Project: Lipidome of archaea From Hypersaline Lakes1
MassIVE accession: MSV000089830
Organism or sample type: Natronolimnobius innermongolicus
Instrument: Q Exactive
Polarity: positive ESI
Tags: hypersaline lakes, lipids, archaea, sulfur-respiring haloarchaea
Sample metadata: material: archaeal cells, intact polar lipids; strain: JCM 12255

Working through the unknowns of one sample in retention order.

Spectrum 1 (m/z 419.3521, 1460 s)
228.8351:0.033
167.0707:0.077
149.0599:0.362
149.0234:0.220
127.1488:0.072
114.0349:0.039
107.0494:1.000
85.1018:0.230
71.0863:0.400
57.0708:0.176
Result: Likely formula C27H46O3 ([M+H]+, ion C27H47O3+). Class: Fatty Acyls.
Candidates for C27H46O3 [M+H]+, with the chance of each: 0.29 octadecyl 3-(4-hydroxyphenyl)propanoate, CCCCCCCCCCCCCCCCCCOC(=O)CCc1ccc(O)cc1 | 0.71 other
Peak formulas, by exact mass: m/z 57.0708 C4H9+ | m/z 71.0863 C5H11+ | m/z 85.1018 C6H13+ | m/z 107.0494 C7H7O+ | m/z 127.1488 C9H19+ | m/z 149.0599 C9H9O2+ | m/z 167.0707 C9H11O3+

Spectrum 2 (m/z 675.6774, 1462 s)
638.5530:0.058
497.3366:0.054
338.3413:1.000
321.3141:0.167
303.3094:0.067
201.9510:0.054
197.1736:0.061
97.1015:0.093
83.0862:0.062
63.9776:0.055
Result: Possibly a dimer of the ion at 338.3413. Small ions: 97.1015 C7H13+, 83.0862 C6H11+.

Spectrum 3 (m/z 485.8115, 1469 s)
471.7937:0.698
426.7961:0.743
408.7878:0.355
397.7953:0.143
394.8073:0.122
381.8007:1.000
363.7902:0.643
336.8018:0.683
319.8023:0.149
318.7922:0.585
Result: Likely inorganic or metal-containing ion.

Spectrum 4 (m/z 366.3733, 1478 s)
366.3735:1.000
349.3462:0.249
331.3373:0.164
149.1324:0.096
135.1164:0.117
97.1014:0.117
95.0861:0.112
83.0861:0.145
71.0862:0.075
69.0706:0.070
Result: Ion formula C24H48NO+; adduct and structure open.
Peak formulas, by exact mass: m/z 69.0706 C5H9+ | m/z 71.0862 C5H11+ | m/z 83.0861 C6H11+ | m/z 95.0861 C7H11+ | m/z 97.1014 C7H13+ | m/z 149.1324 C11H17+ | m/z 331.3373 C24H43+ (H2O + NH3 lost) | m/z 366.3735 C24H48NO+ precursor

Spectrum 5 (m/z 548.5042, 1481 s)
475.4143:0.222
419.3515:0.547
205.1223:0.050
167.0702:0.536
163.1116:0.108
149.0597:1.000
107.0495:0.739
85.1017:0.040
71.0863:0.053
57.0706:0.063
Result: Likely Irganox 1076, CCCCCCCCCCCCCCCCCCOC(=O)CCc1cc(C(C)(C)C)c(O)c(C(C)(C)C)c1 or a close isomer (C35H62O3, [M+NH4]+).
Candidates for C35H62O3 [M+NH4]+, with the chance of each: 0.73 Irganox 1076, CCCCCCCCCCCCCCCCCCOC(=O)CCc1cc(C(C)(C)C)c(O)c(C(C)(C)C)c1 | 0.05 octadecyl 3-(2,3-ditert-butyl-4-hydroxyphenyl)propanoate, CCCCCCCCCCCCCCCCCCOC(=O)CCc1ccc(O)c(C(C)(C)C)c1C(C)(C)C | 0.22 other
Peak formulas, by exact mass: m/z 57.0706 C4H9+ | m/z 71.0863 C5H11+ | m/z 107.0495 C7H7O+ | m/z 149.0597 C9H9O2+ | m/z 163.1116 C11H15O+ | m/z 167.0702 C9H11O3+

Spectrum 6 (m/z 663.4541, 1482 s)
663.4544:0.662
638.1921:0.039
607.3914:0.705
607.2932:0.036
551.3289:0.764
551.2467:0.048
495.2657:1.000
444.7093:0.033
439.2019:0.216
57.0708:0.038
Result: Ion formula probably C42H64O4P+. This spectrum alone may not be enough to confirm it.

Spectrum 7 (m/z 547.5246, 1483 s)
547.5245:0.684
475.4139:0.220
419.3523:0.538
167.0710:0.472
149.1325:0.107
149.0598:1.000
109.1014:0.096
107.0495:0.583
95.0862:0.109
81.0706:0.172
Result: Small ions: 109.1014 C8H13+, 107.0495 C7H7O+, 95.0862 C7H11+, 81.0706 C6H9+.

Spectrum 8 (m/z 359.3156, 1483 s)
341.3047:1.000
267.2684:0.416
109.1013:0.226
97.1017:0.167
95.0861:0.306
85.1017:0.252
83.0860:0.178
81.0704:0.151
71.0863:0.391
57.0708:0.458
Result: Probably MG 18:0, C21H42O4, as [M+H]+.
Peak formulas, by exact mass: m/z 57.0708 C4H9+ | m/z 71.0863 C5H11+ | m/z 81.0704 C6H9+ | m/z 83.0860 C6H11+ | m/z 85.1017 C6H13+ | m/z 95.0861 C7H11+ | m/z 97.1017 C7H13+ | m/z 109.1013 C8H13+

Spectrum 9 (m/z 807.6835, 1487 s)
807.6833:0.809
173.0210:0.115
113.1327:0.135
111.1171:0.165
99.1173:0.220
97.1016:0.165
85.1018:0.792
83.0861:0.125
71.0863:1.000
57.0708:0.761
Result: [M+H]+ of C46H95O8P; a weak lead is 3-[glycerolylphosphonyl]-[1,2-di-phytanyl]glycerol, CC(C)CCCC(C)CCCC(C)CCCC(C)CCOCC(COP(=O)(O)OCC(O)CO)OCCC(C)CCCC(C)CCCC(C)CCCC(C)C or something close to it.
Candidates for C46H95O8P [M+H]+, with the chance of each: 0.42 3-[glycerolylphosphonyl]-[1,2-di-phytanyl]glycerol, CC(C)CCCC(C)CCCC(C)CCCC(C)CCOCC(COP(=O)(O)OCC(O)CO)OCCC(C)CCCC(C)CCCC(C)CCCC(C)C | 0.58 other
Peak formulas, by exact mass: m/z 57.0708 C4H9+ | m/z 71.0863 C5H11+ | m/z 83.0861 C6H11+ | m/z 85.1018 C6H13+ | m/z 97.1016 C7H13+ | m/z 99.1173 C7H15+ | m/z 111.1171 C8H15+ | m/z 113.1327 C8H17+ | m/z 173.0210 C3H10O6P+ | m/z 807.6833 C46H96O8P+ precursor

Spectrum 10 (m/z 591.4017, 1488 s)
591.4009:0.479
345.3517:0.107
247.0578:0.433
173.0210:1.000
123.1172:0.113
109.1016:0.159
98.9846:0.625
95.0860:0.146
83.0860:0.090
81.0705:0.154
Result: Ion formula probably C31H60O8P+.
Peak formulas, by exact mass: m/z 81.0705 C6H9+ | m/z 83.0860 C6H11+ | m/z 95.0860 C7H11+ | m/z 98.9846 H4O4P+ | m/z 109.1016 C8H13+ | m/z 123.1172 C9H15+ | m/z 173.0210 C3H10O6P+ | m/z 591.4009 C31H60O8P+ precursor

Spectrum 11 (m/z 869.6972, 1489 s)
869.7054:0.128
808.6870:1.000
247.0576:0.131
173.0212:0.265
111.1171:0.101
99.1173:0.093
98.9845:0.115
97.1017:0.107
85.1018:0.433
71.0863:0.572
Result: Small ions: 111.1171 C8H15+, 99.1173 C7H15+, 97.1017 C7H13+, 85.1018 C6H13+, 71.0863 C5H11+.

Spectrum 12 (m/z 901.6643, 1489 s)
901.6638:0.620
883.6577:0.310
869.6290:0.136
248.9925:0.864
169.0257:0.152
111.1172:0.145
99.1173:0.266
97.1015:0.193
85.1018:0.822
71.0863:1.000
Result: Neutral losses: H2O to 883.6577. Small ions: 169.0257 C6H5N2O4+, 111.1172 C8H15+, 99.1173 C7H15+, 97.1015 C7H13+, 85.1018 C6H13+, 71.0863 C5H11+.

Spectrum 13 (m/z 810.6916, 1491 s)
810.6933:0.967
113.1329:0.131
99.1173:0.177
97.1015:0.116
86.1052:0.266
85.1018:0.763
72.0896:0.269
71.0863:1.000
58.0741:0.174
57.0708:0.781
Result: Small ions: 113.1329 C8H17+, 99.1173 C7H15+, 97.1015 C7H13+, 85.1018 C6H13+, 71.0863 C5H11+.

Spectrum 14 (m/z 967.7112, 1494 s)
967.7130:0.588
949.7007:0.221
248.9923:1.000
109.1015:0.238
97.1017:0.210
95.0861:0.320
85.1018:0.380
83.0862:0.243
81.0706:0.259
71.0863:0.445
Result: Small ions: 109.1015 C8H13+, 97.1017 C7H13+, 95.0861 C7H11+, 85.1018 C6H13+, 83.0862 C6H11+, 81.0706 C6H9+, 71.0863 C5H11+.

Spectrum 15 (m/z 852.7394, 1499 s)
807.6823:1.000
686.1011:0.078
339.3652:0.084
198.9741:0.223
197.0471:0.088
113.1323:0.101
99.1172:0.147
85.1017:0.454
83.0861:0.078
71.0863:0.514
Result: Small ions: 99.1172 C7H15+, 85.1017 C6H13+, 83.0861 C6H11+, 71.0863 C5H11+.

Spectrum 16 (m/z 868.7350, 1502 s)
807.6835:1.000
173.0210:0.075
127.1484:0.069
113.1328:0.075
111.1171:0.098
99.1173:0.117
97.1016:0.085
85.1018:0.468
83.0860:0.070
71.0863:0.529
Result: Small ions: 127.1484 C9H19+, 113.1328 C8H17+, 111.1171 C8H15+, 99.1173 C7H15+, 97.1016 C7H13+, 85.1018 C6H13+, 83.0860 C6H11+, 71.0863 C5H11+.

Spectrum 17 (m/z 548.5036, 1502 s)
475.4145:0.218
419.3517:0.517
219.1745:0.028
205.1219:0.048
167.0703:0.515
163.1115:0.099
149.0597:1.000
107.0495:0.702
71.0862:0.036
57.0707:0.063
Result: Likely Irganox 1076, CCCCCCCCCCCCCCCCCCOC(=O)CCc1cc(C(C)(C)C)c(O)c(C(C)(C)C)c1 or a close isomer (C35H62O3, [M+NH4]+). Class: Fatty Acyls.
Candidates for C35H62O3 [M+NH4]+, with the chance of each: 0.73 Irganox 1076, CCCCCCCCCCCCCCCCCCOC(=O)CCc1cc(C(C)(C)C)c(O)c(C(C)(C)C)c1 | 0.05 octadecyl 3-(2,3-ditert-butyl-4-hydroxyphenyl)propanoate, CCCCCCCCCCCCCCCCCCOC(=O)CCc1ccc(O)c(C(C)(C)C)c1C(C)(C)C | 0.22 other
Peak formulas, by exact mass: m/z 57.0707 C4H9+ | m/z 107.0495 C7H7O+ | m/z 149.0597 C9H9O2+ | m/z 167.0703 C9H11O3+

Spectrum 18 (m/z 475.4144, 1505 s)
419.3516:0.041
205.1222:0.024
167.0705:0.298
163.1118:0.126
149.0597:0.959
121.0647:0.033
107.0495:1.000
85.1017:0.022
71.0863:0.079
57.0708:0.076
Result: Likely octadecyl 3-(3-tert-butyl-4-hydroxyphenyl)propanoate, CCCCCCCCCCCCCCCCCCOC(=O)CCc1ccc(O)c(C(C)(C)C)c1 or a close isomer (C31H54O3, [M+H]+). Class: Fatty Acyls.
Candidates for C31H54O3 [M+H]+, with the chance of each: 0.71 octadecyl 3-(3-tert-butyl-4-hydroxyphenyl)propanoate, CCCCCCCCCCCCCCCCCCOC(=O)CCc1ccc(O)c(C(C)(C)C)c1 | 0.04 tetradecyl 3-(3,5-ditert-butyl-4-hydroxyphenyl)propanoate, CCCCCCCCCCCCCCOC(=O)CCc1cc(C(C)(C)C)c(O)c(C(C)(C)C)c1 | 0.25 other
Peak formulas, by exact mass: m/z 57.0708 C4H9+ | m/z 71.0863 C5H11+ | m/z 107.0495 C7H7O+ | m/z 149.0597 C9H9O2+ | m/z 163.1118 C11H15O+ | m/z 167.0705 C9H11O3+

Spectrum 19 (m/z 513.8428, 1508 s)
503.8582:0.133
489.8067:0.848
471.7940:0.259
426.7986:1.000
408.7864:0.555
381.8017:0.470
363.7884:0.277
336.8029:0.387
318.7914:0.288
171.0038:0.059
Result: Likely inorganic or metal-containing ion.

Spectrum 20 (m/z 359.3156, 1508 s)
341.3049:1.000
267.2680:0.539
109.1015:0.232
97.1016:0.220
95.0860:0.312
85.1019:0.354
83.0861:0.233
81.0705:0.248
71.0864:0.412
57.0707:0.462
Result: Probably MG 18:0, C21H42O4, as [M+H]+.
Peak formulas, by exact mass: m/z 57.0707 C4H9+ | m/z 71.0864 C5H11+ | m/z 81.0705 C6H9+ | m/z 83.0861 C6H11+ | m/z 85.1019 C6H13+ | m/z 95.0860 C7H11+ | m/z 97.1016 C7H13+ | m/z 109.1015 C8H13+

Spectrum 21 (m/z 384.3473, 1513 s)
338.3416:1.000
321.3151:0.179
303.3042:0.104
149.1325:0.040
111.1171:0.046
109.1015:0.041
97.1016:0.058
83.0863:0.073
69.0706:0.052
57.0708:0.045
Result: Ion formula C23H46NO3+; adduct and structure open.

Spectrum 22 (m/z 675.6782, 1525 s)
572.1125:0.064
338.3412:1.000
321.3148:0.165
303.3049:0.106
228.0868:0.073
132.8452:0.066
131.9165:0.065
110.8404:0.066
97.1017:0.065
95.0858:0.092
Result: Possibly a dimer of the ion at 338.3412. Small ions: 97.1017 C7H13+, 95.0858 C7H11+.

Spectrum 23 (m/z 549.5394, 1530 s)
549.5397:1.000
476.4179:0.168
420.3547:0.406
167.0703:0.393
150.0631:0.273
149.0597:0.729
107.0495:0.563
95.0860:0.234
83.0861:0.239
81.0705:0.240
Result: Small ions: 107.0495 C7H7O+, 95.0860 C7H11+, 83.0861 C6H11+, 81.0705 C6H9+.

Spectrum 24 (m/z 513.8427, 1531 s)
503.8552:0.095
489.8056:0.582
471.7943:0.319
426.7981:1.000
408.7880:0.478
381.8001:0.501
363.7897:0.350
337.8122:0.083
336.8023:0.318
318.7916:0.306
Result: Likely inorganic or metal-containing ion.

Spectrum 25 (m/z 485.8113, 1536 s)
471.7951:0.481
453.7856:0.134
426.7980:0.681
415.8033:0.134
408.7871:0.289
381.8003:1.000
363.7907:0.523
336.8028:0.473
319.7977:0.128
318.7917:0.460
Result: Likely inorganic or metal-containing ion.

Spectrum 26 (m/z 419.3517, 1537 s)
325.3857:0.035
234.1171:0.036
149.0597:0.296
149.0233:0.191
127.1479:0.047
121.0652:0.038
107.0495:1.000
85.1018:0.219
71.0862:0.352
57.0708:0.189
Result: Likely formula C27H46O3 ([M+H]+, ion C27H47O3+). Class: Fatty Acyls.
Candidates for C27H46O3 [M+H]+, with the chance of each: 0.29 octadecyl 3-(4-hydroxyphenyl)propanoate, CCCCCCCCCCCCCCCCCCOC(=O)CCc1ccc(O)cc1 | 0.71 other
Peak formulas, by exact mass: m/z 57.0708 C4H9+ | m/z 71.0862 C5H11+ | m/z 85.1018 C6H13+ | m/z 107.0495 C7H7O+ | m/z 127.1479 C9H19+ | m/z 149.0597 C9H9O2+

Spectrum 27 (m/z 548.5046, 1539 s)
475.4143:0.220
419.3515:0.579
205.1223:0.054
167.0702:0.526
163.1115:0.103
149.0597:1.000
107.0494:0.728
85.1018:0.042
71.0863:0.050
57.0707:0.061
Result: Likely Irganox 1076, CCCCCCCCCCCCCCCCCCOC(=O)CCc1cc(C(C)(C)C)c(O)c(C(C)(C)C)c1 or a close isomer (C35H62O3, [M+NH4]+). Class: Fatty Acyls.
Candidates for C35H62O3 [M+NH4]+, with the chance of each: 0.73 Irganox 1076, CCCCCCCCCCCCCCCCCCOC(=O)CCc1cc(C(C)(C)C)c(O)c(C(C)(C)C)c1 | 0.05 octadecyl 3-(2,3-ditert-butyl-4-hydroxyphenyl)propanoate, CCCCCCCCCCCCCCCCCCOC(=O)CCc1ccc(O)c(C(C)(C)C)c1C(C)(C)C | 0.22 other
Peak formulas, by exact mass: m/z 57.0707 C4H9+ | m/z 71.0863 C5H11+ | m/z 85.1018 C6H13+ | m/z 107.0494 C7H7O+ | m/z 149.0597 C9H9O2+ | m/z 167.0702 C9H11O3+

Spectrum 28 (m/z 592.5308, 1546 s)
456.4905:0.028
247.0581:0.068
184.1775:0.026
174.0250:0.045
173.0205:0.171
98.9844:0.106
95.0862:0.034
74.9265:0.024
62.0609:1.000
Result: Ion formula probably C37H70NO4+.

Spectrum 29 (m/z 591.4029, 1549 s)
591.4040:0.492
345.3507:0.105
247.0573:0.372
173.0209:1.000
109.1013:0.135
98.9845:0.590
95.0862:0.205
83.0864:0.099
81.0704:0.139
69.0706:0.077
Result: Ion formula probably C31H60O8P+.
Peak formulas, by exact mass: m/z 69.0706 C5H9+ | m/z 81.0704 C6H9+ | m/z 83.0864 C6H11+ | m/z 95.0862 C7H11+ | m/z 98.9845 H4O4P+ | m/z 109.1013 C8H13+ | m/z 173.0209 C3H10O6P+ | m/z 591.4040 C31H60O8P+ precursor

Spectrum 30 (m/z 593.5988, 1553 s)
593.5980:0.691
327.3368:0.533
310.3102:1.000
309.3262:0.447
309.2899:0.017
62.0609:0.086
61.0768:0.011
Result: Ion formula probably C38H77N2O2+. A better scan would help confirm this.

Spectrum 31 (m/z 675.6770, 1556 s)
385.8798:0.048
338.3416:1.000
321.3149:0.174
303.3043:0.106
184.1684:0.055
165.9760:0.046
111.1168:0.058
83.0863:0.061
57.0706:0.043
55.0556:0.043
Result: Ion formula probably C44H87N2O2+. This spectrum alone may not be enough to confirm it.

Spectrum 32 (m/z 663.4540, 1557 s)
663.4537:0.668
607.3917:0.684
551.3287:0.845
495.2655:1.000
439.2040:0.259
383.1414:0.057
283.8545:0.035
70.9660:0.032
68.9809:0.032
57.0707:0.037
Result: Likely Tris(2,4-di-tert-butylphenyl)phosphate, CC(C)(C)c1ccc(OP(=O)(Oc2ccc(C(C)(C)C)cc2C(C)(C)C)Oc2ccc(C(C)(C)C)cc2C(C)(C)C)c(C(C)(C)C)c1 (C42H63O4P, [M+H]+).

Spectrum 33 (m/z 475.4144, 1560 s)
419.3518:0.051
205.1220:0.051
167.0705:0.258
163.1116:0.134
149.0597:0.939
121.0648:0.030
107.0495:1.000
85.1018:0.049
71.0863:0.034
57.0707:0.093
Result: Likely octadecyl 3-(3-tert-butyl-4-hydroxyphenyl)propanoate, CCCCCCCCCCCCCCCCCCOC(=O)CCc1ccc(O)c(C(C)(C)C)c1 or a close isomer (C31H54O3, [M+H]+). Class: Fatty Acyls.
Candidates for C31H54O3 [M+H]+, with the chance of each: 0.71 octadecyl 3-(3-tert-butyl-4-hydroxyphenyl)propanoate, CCCCCCCCCCCCCCCCCCOC(=O)CCc1ccc(O)c(C(C)(C)C)c1 | 0.04 tetradecyl 3-(3,5-ditert-butyl-4-hydroxyphenyl)propanoate, CCCCCCCCCCCCCCOC(=O)CCc1cc(C(C)(C)C)c(O)c(C(C)(C)C)c1 | 0.25 other
Peak formulas, by exact mass: m/z 57.0707 C4H9+ | m/z 85.1018 C6H13+ | m/z 107.0495 C7H7O+ | m/z 149.0597 C9H9O2+ | m/z 163.1116 C11H15O+ | m/z 167.0705 C9H11O3+

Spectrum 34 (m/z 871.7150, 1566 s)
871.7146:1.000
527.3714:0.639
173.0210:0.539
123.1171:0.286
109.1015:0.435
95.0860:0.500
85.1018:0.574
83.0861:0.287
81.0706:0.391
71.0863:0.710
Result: Small ions: 123.1171 C9H15+, 109.1015 C8H13+, 95.0860 C7H11+, 85.1018 C6H13+, 83.0861 C6H11+, 81.0706 C6H9+, 71.0863 C5H11+.
